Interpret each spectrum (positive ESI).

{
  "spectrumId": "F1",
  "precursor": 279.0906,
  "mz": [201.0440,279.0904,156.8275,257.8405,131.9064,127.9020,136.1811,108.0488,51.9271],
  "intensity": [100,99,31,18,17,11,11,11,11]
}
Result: Ion formula C18H16OP+; adduct and structure open. This scan alone may not settle the call. Much of the strong signal is not assigned to this ion. RT = 2.0 min CE 10.

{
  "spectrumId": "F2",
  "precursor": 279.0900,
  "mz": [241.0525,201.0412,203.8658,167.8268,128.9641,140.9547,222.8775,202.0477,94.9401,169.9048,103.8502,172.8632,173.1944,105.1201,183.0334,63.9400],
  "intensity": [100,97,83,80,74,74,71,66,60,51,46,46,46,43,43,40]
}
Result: Best ion formula, uncertain: C18H16OP+. This scan alone may not settle the call. Much of the strong signal is not assigned to this ion. RT = 2.0 min CE 10.

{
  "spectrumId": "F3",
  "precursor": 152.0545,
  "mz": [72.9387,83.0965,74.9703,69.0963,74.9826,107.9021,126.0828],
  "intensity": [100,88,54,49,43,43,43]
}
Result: Best ion formula, uncertain: C4H10NO5+. Much of the strong signal is not assigned to this ion. RT = 2.0 min CE 10.

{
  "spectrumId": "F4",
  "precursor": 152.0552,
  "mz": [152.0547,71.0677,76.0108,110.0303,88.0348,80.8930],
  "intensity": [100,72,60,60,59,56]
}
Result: Ion formula C5H6N5O+; adduct and structure open. This scan alone may not settle the call. Much of the strong signal is not assigned to this ion. RT = 2.0 min CE 10.

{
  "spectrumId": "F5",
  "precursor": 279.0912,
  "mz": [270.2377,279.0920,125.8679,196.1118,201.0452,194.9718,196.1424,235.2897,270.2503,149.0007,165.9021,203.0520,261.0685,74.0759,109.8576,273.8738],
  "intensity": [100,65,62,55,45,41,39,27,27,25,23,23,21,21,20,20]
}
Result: Best ion formula, uncertain: C18H16OP+. This scan alone may not settle the call. Much of the strong signal is not assigned to this ion. RT = 2.0 min CE 10.

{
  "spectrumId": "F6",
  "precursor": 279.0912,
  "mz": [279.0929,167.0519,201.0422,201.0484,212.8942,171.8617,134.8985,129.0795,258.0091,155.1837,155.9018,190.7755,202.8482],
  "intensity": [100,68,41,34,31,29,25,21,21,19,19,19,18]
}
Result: Ion formula C18H16OP+; adduct and structure open. This scan alone may not settle the call. Much of the strong signal is not assigned to this ion. RT = 2.0 min CE 10.

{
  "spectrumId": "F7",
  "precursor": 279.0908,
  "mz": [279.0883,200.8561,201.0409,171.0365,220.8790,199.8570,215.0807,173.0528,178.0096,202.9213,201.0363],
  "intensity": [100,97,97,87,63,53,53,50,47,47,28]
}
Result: Best ion formula, uncertain: C18H16OP+. RT = 2.0 min CE 10.

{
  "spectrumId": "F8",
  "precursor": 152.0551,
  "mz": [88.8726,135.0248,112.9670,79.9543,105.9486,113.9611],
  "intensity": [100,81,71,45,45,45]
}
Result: Best ion formula, uncertain: C5H6N5O+. This scan alone may not settle the call. Much of the strong signal is not assigned to this ion. RT = 2.0 min CE 10.

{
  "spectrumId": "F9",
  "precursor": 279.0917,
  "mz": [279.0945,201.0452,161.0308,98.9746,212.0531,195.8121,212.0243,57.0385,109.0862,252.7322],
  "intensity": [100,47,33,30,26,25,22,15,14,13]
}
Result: Best ion formula, uncertain: C18H16OP+. This scan alone may not settle the call. Much of the strong signal is not assigned to this ion. RT = 1.9 min CE 10.

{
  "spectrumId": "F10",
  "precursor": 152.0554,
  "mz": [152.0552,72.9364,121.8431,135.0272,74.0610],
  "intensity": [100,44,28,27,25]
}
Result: Best ion formula, uncertain: C5H6N5O+. This scan alone may not settle the call. RT = 2.0 min CE 10.

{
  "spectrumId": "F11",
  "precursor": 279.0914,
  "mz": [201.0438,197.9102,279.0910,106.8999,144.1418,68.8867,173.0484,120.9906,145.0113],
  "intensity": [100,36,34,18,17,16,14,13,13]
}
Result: Ion formula C18H16OP+; adduct and structure open. This scan alone may not settle the call. Much of the strong signal is not assigned to this ion. RT = 2.0 min CE 10.

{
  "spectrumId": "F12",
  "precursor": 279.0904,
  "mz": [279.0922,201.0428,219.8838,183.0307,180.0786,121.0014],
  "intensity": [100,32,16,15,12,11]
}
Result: Best ion formula, uncertain: C18H16OP+. This scan alone may not settle the call. RT = 2.0 min CE 10.

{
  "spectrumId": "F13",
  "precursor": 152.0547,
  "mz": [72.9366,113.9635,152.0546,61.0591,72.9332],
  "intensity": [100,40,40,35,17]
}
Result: Best ion formula, uncertain: C5H6N5O+. This scan alone may not settle the call. Much of the strong signal is not assigned to this ion. RT = 2.0 min CE 10.

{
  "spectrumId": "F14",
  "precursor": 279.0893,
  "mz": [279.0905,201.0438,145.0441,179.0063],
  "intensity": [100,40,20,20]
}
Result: Ion formula C18H16OP+; adduct and structure open. This scan alone may not settle the call. RT = 2.0 min CE 10.

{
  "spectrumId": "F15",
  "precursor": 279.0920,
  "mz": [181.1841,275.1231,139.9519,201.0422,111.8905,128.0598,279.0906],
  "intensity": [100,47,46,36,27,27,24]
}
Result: Best ion formula, uncertain: C18H16OP+. Much of the strong signal is not assigned to this ion. RT = 1.9 min CE 10.

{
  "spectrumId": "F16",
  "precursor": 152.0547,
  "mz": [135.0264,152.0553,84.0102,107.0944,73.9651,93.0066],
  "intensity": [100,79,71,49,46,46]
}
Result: Ion formula C5H6N5O+; adduct and structure open. This scan alone may not settle the call. Much of the strong signal is not assigned to this ion. RT = 2.0 min CE 10.

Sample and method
Instrument: Waters SYNAPT G2-S
